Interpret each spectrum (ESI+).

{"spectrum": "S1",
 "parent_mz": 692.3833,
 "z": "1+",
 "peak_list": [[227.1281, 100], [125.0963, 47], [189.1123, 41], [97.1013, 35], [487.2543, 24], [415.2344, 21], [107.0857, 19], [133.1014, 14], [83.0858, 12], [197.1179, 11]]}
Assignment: C33H58NO14+; most likely C33H54O14 as [M+NH4]+. No structure assigned. This scan alone may not settle the call. Observed at 282 s.
Peaks: 487.2543 = C24H39O10+ | 415.2344 = C21H35O8+ | 227.1281 = C12H19O4+ | 197.1179 = C11H17O3+ | 189.1123 = C9H17O4+ | 107.0857 = C8H11+ | 97.1013 = C7H13+ | 83.0858 = C6H11+

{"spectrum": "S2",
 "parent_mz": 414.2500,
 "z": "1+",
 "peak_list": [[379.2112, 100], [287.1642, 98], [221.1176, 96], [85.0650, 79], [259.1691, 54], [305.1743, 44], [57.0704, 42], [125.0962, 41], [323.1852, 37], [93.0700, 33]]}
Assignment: C21H36NO7+; most likely C21H32O7 as [M+NH4]+. No structure assigned. This scan alone may not settle the call. Observed at 273 s.
Peaks: 379.2112 = C21H31O6+ (H2O + NH3 lost) | 323.1852 = C18H27O5+ (C3H9NO2 lost) | 305.1743 = C18H25O4+ | 287.1642 = C18H23O3+ | 221.1176 = C13H17O3+ | 93.0700 = C7H9+ | 85.0650 = C5H9O+ | 57.0704 = C4H9+

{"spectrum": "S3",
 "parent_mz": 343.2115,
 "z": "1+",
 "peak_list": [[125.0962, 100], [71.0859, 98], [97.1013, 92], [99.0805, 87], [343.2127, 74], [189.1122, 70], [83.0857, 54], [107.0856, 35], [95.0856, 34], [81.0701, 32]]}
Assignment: Ion formula C18H31O6+; adduct and structure open. This scan alone may not settle the call. Observed at 274 s.
Peaks: 343.2127 = C18H31O6+ (precursor) | 189.1122 = C9H17O4+ | 107.0856 = C8H11+ | 99.0805 = C6H11O+ | 97.1013 = C7H13+ | 95.0856 = C7H11+ | 83.0857 = C6H11+ | 81.0701 = C6H9+ | 71.0859 = C5H11+

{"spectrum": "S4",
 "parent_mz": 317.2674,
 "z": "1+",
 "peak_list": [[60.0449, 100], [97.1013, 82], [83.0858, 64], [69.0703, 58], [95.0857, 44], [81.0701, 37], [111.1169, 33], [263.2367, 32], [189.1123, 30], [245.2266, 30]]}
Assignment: Ion formula C18H37O4+; adduct and structure open. Observed at 279 s.
Peaks: 263.2367 = C18H31O+ (3 H2O lost) | 245.2266 = C18H29+ (H8O4 lost) | 189.1123 = C9H17O4+ | 111.1169 = C8H15+ | 97.1013 = C7H13+ | 95.0857 = C7H11+ | 83.0858 = C6H11+ | 81.0701 = C6H9+ | 69.0703 = C5H9+

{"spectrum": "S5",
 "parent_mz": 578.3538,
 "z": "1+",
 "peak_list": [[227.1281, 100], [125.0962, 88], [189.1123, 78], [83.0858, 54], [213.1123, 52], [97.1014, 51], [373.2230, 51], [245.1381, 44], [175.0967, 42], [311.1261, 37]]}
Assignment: Ion formula probably C28H52NO11+. Observed at 279 s.
Peaks: 373.2230 = C19H33O7+ | 245.1381 = C12H21O5+ | 227.1281 = C12H19O4+ | 213.1123 = C11H17O4+ | 189.1123 = C9H17O4+ | 175.0967 = C8H15O4+ | 97.1014 = C7H13+ | 83.0858 = C6H11+

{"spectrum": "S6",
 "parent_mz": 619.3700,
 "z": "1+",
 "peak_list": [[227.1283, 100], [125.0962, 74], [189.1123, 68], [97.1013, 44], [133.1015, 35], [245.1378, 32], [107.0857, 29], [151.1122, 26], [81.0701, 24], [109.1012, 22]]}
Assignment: Ion formula probably C31H55O12+. This ion alone may not settle the call. Observed at 277 s.
Peaks: 245.1378 = C12H21O5+ | 227.1283 = C12H19O4+ | 189.1123 = C9H17O4+ | 151.1122 = C10H15O+ | 109.1012 = C8H13+ | 107.0857 = C8H11+ | 97.1013 = C7H13+ | 81.0701 = C6H9+

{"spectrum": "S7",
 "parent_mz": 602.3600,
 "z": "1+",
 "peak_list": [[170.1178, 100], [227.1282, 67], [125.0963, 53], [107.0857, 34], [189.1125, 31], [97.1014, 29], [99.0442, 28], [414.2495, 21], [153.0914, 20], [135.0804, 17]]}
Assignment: Small ions: 107.0857 C8H11+, 97.1014 C7H13+. No formula scored well. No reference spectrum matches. Observed at 275 s.

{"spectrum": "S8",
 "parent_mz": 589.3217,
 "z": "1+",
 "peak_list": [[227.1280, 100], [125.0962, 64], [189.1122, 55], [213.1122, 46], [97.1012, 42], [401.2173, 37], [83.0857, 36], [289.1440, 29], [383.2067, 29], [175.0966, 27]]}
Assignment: Ion formula probably C29H49O12+. Observed at 284 s.
Peaks: 401.2173 = C20H33O8+ | 383.2067 = C20H31O7+ | 289.1440 = C17H21O4+ | 227.1280 = C12H19O4+ | 213.1122 = C11H17O4+ | 189.1122 = C9H17O4+ | 175.0966 = C8H15O4+ | 97.1012 = C7H13+ | 83.0857 = C6H11+

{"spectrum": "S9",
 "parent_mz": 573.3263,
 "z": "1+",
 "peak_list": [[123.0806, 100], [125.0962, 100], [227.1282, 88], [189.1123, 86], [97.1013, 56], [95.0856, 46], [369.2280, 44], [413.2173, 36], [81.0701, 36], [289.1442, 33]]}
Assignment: Formula candidates: C29H49O11+ (96% of fragment height). Assuming C29H49O11+: peaks explained: 413.2173 C21H33O8+, 369.2280 C20H33O6+, 289.1442 C17H21O4+, 227.1282 C12H19O4+, 189.1123 C9H17O4+, 97.1013 C7H13+, 95.0856 C7H11+, 81.0701 C6H9+. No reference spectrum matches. Observed at 280 s.

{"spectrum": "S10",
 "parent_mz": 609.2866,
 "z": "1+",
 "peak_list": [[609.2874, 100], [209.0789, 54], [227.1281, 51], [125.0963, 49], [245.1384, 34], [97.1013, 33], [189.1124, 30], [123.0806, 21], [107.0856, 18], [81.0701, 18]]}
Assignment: Ion formula probably C29H46NaO12+. This ion alone may not settle the call. Observed at 276 s.
Peaks: 609.2874 = C29H46NaO12+ (precursor) | 245.1384 = C12H21O5+ | 227.1281 = C12H19O4+ | 209.0789 = C9H14NaO4+ | 189.1124 = C9H17O4+ | 107.0856 = C8H11+ | 97.1013 = C7H13+ | 81.0701 = C6H9+

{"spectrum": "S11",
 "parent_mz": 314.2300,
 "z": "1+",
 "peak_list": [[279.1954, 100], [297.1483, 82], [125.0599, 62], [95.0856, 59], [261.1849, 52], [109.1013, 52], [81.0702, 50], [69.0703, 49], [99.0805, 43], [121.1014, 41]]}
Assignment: Ion formula probably C17H32NO4+. Observed at 275 s.
Peaks: 279.1954 = C17H27O3+ (H2O + NH3 lost) | 261.1849 = C17H25O2+ (2 H2O + NH3 lost) | 125.0599 = C7H9O2+ | 109.1013 = C8H13+ | 99.0805 = C6H11O+ | 95.0856 = C7H11+ | 81.0702 = C6H9+ | 69.0703 = C5H9+

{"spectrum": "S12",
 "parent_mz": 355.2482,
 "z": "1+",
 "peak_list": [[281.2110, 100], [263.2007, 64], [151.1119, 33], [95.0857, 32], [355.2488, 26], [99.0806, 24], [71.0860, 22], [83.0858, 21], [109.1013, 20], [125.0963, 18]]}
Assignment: C20H35O5+; most likely C20H34O5 as [M+H]+. No structure assigned. Observed at 276 s.
Peaks: 355.2488 = C20H35O5+ (precursor) | 281.2110 = C17H29O3+ (C3H6O2 lost) | 263.2007 = C17H27O2+ (C3H8O3 lost) | 151.1119 = C10H15O+ | 109.1013 = C8H13+ | 99.0806 = C6H11O+ | 95.0857 = C7H11+ | 83.0858 = C6H11+ | 71.0860 = C5H11+

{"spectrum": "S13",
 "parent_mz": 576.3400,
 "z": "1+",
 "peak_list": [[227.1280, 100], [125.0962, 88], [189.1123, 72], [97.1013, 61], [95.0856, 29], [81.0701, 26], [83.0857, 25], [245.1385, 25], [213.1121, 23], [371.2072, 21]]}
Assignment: Small ions: 97.1013 C7H13+, 95.0856 C7H11+, 83.0857 C6H11+, 81.0701 C6H9+. Formula candidates: C28H50NO11+ (92% of fragment height). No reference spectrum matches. Observed at 284 s.

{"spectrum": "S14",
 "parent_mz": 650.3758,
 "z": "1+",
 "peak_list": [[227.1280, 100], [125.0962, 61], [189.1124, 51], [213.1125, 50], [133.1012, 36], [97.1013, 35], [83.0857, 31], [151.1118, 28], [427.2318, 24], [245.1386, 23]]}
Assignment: Ion formula probably C31H56NO13+. Observed at 273 s.
Peaks: 427.2318 = C22H35O8+ | 245.1386 = C12H21O5+ | 227.1280 = C12H19O4+ | 213.1125 = C11H17O4+ | 189.1124 = C9H17O4+ | 151.1118 = C10H15O+ | 97.1013 = C7H13+ | 83.0857 = C6H11+

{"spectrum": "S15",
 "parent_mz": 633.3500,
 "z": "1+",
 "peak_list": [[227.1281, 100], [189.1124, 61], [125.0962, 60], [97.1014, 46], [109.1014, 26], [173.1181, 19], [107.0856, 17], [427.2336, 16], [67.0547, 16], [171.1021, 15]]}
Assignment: Ion formula probably C31H53O13+. This ion alone may not settle the call. Observed at 280 s.
Peaks: 427.2336 = C22H35O8+ | 227.1281 = C12H19O4+ | 189.1124 = C9H17O4+ | 173.1181 = C9H17O3+ | 171.1021 = C9H15O3+ | 109.1014 = C8H13+ | 107.0856 = C8H11+ | 97.1014 = C7H13+ | 67.0547 = C5H7+

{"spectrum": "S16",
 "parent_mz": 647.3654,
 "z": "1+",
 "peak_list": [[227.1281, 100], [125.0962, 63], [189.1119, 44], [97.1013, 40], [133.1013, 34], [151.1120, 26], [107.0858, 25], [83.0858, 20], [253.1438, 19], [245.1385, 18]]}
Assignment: Ion formula probably C32H55O13+. Observed at 283 s.
Peaks: 253.1438 = C14H21O4+ | 245.1385 = C12H21O5+ | 227.1281 = C12H19O4+ | 189.1119 = C9H17O4+ | 151.1120 = C10H15O+ | 107.0858 = C8H11+ | 97.1013 = C7H13+ | 83.0858 = C6H11+

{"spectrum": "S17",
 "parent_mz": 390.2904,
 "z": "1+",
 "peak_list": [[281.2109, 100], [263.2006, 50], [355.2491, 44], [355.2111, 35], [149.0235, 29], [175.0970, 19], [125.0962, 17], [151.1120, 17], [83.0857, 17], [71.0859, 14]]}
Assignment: Small ions: 83.0857 C6H11+, 71.0859 C5H11+. No formula scored well. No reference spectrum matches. Observed at 277 s.

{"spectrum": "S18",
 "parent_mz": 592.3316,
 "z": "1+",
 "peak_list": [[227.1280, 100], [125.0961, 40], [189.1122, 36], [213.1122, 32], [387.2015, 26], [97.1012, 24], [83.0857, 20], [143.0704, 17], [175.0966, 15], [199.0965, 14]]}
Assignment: Ion formula probably C28H50NO12+. Observed at 273 s.
Peaks: 387.2015 = C19H31O8+ | 227.1280 = C12H19O4+ | 213.1122 = C11H17O4+ | 199.0965 = C10H15O4+ | 189.1122 = C9H17O4+ | 175.0966 = C8H15O4+ | 143.0704 = C7H11O3+ | 97.1012 = C7H13+ | 83.0857 = C6H11+

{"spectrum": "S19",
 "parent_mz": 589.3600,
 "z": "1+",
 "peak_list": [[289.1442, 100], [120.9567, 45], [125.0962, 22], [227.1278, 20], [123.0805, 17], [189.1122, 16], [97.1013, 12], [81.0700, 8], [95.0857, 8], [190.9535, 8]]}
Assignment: Small ions: 97.1013 C7H13+, 95.0857 C7H11+, 81.0700 C6H9+. No formula scored well. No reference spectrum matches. Observed at 278 s.

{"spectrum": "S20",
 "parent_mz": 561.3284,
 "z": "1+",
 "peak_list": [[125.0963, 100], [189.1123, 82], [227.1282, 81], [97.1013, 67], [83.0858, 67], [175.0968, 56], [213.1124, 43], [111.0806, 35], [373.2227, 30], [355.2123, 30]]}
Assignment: Ion formula probably C28H49O11+. Observed at 275 s.
Peaks: 373.2227 = C19H33O7+ | 355.2123 = C19H31O6+ | 227.1282 = C12H19O4+ | 213.1124 = C11H17O4+ | 189.1123 = C9H17O4+ | 175.0968 = C8H15O4+ | 111.0806 = C7H11O+ | 97.1013 = C7H13+ | 83.0858 = C6H11+

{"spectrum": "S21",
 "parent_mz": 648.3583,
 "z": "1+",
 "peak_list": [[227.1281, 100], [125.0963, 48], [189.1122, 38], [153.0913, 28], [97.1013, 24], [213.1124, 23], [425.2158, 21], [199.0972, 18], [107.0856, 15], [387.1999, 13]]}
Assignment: Small ions: 107.0856 C8H11+, 97.1013 C7H13+. Formula candidates: C31H54NO13+ (100% of fragment height). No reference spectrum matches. Observed at 277 s.

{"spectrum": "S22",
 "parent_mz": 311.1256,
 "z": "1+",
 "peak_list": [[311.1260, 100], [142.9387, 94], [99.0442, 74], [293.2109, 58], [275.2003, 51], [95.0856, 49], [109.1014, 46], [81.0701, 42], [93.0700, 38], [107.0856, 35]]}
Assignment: Small ions: 109.1014 C8H13+, 107.0856 C8H11+, 95.0856 C7H11+, 93.0700 C7H9+, 81.0701 C6H9+. No formula scored well. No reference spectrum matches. Observed at 281 s.

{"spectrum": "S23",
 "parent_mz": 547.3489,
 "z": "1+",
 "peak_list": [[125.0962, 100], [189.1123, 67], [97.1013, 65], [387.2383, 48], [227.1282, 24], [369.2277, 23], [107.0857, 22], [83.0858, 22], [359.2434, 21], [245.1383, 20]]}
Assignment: C28H51O10+; most likely C28H50O10 as [M+H]+. No structure assigned. Observed at 281 s.
Peaks: 387.2383 = C20H35O7+ | 369.2277 = C20H33O6+ | 359.2434 = C19H35O6+ | 245.1383 = C12H21O5+ | 227.1282 = C12H19O4+ | 189.1123 = C9H17O4+ | 107.0857 = C8H11+ | 97.1013 = C7H13+ | 83.0858 = C6H11+

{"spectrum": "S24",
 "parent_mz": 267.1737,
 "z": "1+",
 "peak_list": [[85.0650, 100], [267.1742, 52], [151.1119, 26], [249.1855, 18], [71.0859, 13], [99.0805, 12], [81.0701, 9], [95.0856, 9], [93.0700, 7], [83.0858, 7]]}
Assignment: Ion formula probably C19H23O+. Observed at 281 s.
Peaks: 267.1742 = C19H23O+ (precursor) | 151.1119 = C10H15O+ | 99.0805 = C6H11O+ | 95.0856 = C7H11+ | 93.0700 = C7H9+ | 85.0650 = C5H9O+ | 83.0858 = C6H11+ | 81.0701 = C6H9+ | 71.0859 = C5H11+

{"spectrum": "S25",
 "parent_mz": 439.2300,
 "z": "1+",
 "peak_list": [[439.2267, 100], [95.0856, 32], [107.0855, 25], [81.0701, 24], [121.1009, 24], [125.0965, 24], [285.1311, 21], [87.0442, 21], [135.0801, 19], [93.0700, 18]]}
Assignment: Small ions: 107.0855 C8H11+, 95.0856 C7H11+, 93.0700 C7H9+, 87.0442 C4H7O2+, 81.0701 C6H9+. Formula candidates: C27H35O3S+ (100% of fragment height); C21H36NaO8+ (100% of fragment height). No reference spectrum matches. Observed at 276 s.

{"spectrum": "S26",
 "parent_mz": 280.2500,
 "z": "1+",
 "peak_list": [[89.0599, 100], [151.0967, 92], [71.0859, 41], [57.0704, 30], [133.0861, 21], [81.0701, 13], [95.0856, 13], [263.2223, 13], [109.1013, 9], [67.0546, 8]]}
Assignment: [M+NH4]+ of C14H30O4; best candidate, uncertain: 2-[2-(2-octoxyethoxy)ethoxy]ethanol, CCCCCCCCOCCOCCOCCO. Class: Organooxygen compounds. Observed at 282 s.
Candidates for C14H30O4 [M+NH4]+, with the chance of each: 2-[2-(2-octoxyethoxy)ethoxy]ethanol, CCCCCCCCOCCOCCOCCO: 58% | 2-[2-[2-(2-ethylhexoxy)ethoxy]ethoxy]ethanol, CCCCC(CC)COCCOCCOCCO: 4% | something else: 38%
Peaks: 263.2223 = C14H31O4+ (NH3 lost) | 151.0967 = C6H15O4+ | 109.1013 = C8H13+ | 95.0856 = C7H11+ | 81.0701 = C6H9+ | 71.0859 = C5H11+ | 67.0546 = C5H7+ | 57.0704 = C4H9+

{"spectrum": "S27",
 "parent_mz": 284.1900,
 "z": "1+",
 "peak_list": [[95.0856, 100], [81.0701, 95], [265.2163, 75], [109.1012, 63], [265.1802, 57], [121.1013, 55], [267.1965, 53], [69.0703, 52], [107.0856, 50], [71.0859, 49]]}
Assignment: Small ions: 109.1012 C8H13+, 107.0856 C8H11+, 95.0856 C7H11+, 81.0701 C6H9+, 71.0859 C5H11+, 69.0703 C5H9+. No formula scored well. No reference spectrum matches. Observed at 278 s.

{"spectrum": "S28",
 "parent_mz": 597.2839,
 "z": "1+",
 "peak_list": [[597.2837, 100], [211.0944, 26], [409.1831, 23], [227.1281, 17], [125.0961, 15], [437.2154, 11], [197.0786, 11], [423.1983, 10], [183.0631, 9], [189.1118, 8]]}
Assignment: No formula scored well. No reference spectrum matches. Observed at 273 s.

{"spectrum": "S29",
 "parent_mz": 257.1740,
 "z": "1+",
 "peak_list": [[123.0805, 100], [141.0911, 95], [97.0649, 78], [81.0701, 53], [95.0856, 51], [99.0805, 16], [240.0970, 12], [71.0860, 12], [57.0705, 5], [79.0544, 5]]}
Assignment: C14H25O4+; most likely C14H24O4 as [M+H]+. No structure assigned. Observed at 283 s.
Peaks: 141.0911 = C8H13O2+ | 99.0805 = C6H11O+ | 97.0649 = C6H9O+ | 95.0856 = C7H11+ | 81.0701 = C6H9+ | 79.0544 = C6H7+ | 71.0860 = C5H11+ | 57.0705 = C4H9+

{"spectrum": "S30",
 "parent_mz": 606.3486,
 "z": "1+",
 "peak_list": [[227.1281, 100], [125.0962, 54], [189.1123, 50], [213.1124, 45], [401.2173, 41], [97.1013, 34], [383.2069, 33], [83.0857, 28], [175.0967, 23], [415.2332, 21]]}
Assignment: Ion formula probably C29H52NO12+. Observed at 283 s.
Peaks: 415.2332 = C21H35O8+ | 401.2173 = C20H33O8+ | 383.2069 = C20H31O7+ | 227.1281 = C12H19O4+ | 213.1124 = C11H17O4+ | 189.1123 = C9H17O4+ | 175.0967 = C8H15O4+ | 97.1013 = C7H13+ | 83.0857 = C6H11+

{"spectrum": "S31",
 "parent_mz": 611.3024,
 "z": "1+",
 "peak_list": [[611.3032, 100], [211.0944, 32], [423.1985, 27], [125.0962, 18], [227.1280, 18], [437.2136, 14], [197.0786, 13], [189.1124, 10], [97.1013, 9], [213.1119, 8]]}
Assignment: Ion formula probably C29H48NaO12+. Observed at 284 s.
Peaks: 611.3032 = C29H48NaO12+ (precursor) | 437.2136 = C21H34NaO8+ | 423.1985 = C20H32NaO8+ | 227.1280 = C12H19O4+ | 213.1119 = C11H17O4+ | 211.0944 = C9H16NaO4+ | 197.0786 = C8H14NaO4+ | 189.1124 = C9H17O4+ | 97.1013 = C7H13+

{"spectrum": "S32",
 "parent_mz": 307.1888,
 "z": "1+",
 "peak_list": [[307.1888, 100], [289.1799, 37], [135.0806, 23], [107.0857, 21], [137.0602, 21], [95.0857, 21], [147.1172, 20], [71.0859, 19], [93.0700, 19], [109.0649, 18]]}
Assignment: Ion formula probably C18H27O4+. This scan alone may not settle the call. Observed at 276 s.
Peaks: 307.1888 = C18H27O4+ (precursor) | 289.1799 = C18H25O3+ (H2O lost) | 147.1172 = C11H15+ | 137.0602 = C8H9O2+ | 135.0806 = C9H11O+ | 109.0649 = C7H9O+ | 107.0857 = C8H11+ | 95.0857 = C7H11+ | 93.0700 = C7H9+ | 71.0859 = C5H11+

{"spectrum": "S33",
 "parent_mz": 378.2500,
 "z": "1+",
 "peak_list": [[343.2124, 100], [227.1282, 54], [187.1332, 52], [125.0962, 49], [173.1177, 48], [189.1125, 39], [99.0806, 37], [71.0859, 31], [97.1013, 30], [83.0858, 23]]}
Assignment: Ion formula probably C18H36NO7+. Observed at 275 s.
Peaks: 343.2124 = C18H31O6+ (H2O + NH3 lost) | 189.1125 = C9H17O4+ | 187.1332 = C10H19O3+ | 173.1177 = C9H17O3+ | 99.0806 = C6H11O+ | 97.1013 = C7H13+ | 83.0858 = C6H11+ | 71.0859 = C5H11+

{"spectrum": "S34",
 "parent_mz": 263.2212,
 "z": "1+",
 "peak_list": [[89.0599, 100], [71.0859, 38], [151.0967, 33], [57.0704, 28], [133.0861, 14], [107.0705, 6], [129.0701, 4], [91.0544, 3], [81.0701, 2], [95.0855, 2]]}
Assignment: [M+H]+ of C14H30O4, probably 2-[2-(2-octoxyethoxy)ethoxy]ethanol, CCCCCCCCOCCOCCOCCO. Class: Organooxygen compounds. Observed at 282 s.
Candidates for C14H30O4 [M+H]+, with the chance of each: 2-[2-(2-octoxyethoxy)ethoxy]ethanol, CCCCCCCCOCCOCCOCCO: 71% | 2-[2-[2-(2-ethylhexoxy)ethoxy]ethoxy]ethanol, CCCCC(CC)COCCOCCOCCO: 4% | something else: 25%
Peaks: 151.0967 = C6H15O4+ (piece *OCCOCCOCCO) | 107.0705 = C4H11O3+ (piece *OCCOCCO) | 71.0859 = C5H11+ (piece *CCCCC) | 57.0704 = C4H9+ (piece *CCCC)

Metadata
Sample origin: Homo sapiens
Mass spectrometer: Q Exactive
Preparation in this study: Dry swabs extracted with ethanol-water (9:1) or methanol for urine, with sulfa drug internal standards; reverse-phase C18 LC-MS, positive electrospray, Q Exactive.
Clinical group: healthy
Extract: ethanol-water (9:1)
Material: oral cavity
Method: C18 positive ESI, Q Exactive
Dataset: Amerindians UrbanizationGradient
